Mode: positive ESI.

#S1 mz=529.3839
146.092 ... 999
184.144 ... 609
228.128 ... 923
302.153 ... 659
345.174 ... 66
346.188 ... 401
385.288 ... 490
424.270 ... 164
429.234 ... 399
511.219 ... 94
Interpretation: Composition C28H53N2O7+; not identified further. This scan alone may not settle the call. Much of the strong signal is not assigned to this ion. Retention 3.4 min.

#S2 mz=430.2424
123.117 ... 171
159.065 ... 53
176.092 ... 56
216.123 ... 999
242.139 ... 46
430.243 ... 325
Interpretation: [M+H]+ of C21H35NO8, probably COC(=O)CCC(=O)OCCN1C(C)(C)CC(OC(=O)CCC(=O)OC)CC1(C)C. Retention 3.9 min.
Possible structures for C21H35NO8 [M+H]+ (probability): COC(=O)CCC(=O)OCCN1C(C)(C)CC(OC(=O)CCC(=O)OC)CC1(C)C (0.76); none of these (0.24)
Annotated peaks: 123.117 C9H15+; 159.065 C7H11O4+; 176.092 C7H14NO4+; 216.123 C10H18NO4+; 242.139 C12H20NO4+; 430.243 C21H36NO8+ precursor

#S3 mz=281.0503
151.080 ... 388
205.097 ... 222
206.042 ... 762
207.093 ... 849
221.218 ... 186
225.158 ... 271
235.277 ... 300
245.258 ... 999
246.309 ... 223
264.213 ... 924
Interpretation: No confident formula. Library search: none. Retention 6.6 min.

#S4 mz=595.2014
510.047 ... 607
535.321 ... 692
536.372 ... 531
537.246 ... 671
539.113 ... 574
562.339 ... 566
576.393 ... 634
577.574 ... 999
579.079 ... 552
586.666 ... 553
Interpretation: No confident formula. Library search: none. Retention 8.7 min.

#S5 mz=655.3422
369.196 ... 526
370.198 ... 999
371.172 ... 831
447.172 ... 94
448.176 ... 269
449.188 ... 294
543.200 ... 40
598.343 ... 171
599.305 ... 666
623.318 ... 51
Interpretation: No confident formula. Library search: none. Retention 9.9 min.

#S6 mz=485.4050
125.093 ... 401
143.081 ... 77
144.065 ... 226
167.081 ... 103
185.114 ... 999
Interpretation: Tentative composition C26H53N4O4+. Another ion of the same compound would help confirm this. Retention 10.0 min.

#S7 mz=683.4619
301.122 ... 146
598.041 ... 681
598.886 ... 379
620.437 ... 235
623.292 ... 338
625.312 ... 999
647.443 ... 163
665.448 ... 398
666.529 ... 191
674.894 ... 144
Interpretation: Neutral losses: H2O to 665.448, 2 H2O to 647.443. No confident formula. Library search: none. Retention 12.7 min.

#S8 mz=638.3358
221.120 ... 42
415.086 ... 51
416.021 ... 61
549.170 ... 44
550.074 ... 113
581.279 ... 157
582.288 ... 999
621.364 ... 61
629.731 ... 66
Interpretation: Ranked ion formulas (unconfirmed): C29H52NO14+, score 0.08. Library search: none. Retention 13.1 min.

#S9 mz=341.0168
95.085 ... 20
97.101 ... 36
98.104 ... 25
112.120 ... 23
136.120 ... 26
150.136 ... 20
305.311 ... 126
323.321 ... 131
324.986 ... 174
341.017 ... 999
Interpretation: Low-mass fragments fit 97.101 C7H13+. No confident formula. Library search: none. Retention 13.9 min.

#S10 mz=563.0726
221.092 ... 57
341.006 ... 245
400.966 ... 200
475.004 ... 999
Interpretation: Likely siloxane background ion. This scan alone may not settle the call. Retention 14.2 min.

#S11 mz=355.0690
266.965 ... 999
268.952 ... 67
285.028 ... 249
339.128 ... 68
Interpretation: Likely siloxane background ion. This scan alone may not settle the call. Retention 14.3 min.

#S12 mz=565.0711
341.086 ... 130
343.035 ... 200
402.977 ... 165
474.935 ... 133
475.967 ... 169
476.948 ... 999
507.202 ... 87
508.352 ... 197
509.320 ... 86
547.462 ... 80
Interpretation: Likely siloxane background ion. This scan alone may not settle the call. Retention 14.3 min.

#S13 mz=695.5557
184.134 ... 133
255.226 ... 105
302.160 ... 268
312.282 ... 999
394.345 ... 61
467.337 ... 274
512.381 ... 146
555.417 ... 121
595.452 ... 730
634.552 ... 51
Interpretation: Ranked ion formulas (unconfirmed): C40H75N2O7+, score 0.12. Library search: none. Retention 14.8 min.

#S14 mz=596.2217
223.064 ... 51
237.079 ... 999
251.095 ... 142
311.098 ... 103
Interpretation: Ranked ion formulas (unconfirmed): C24H38NO16+, score 0.16. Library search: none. Retention 15.7 min.

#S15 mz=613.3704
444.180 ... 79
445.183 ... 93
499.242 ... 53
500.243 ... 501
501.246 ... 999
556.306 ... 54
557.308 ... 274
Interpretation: Neutral losses: C4H8 to 557.308. Ranked ion formulas (unconfirmed): C36H53O8+, score 0.10. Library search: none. Retention 16.5 min.

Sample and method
MS platform: LTQ Velos ETD
Method: lipidomics LC-MS/MS positive mode
Run type: pooled QC
Title: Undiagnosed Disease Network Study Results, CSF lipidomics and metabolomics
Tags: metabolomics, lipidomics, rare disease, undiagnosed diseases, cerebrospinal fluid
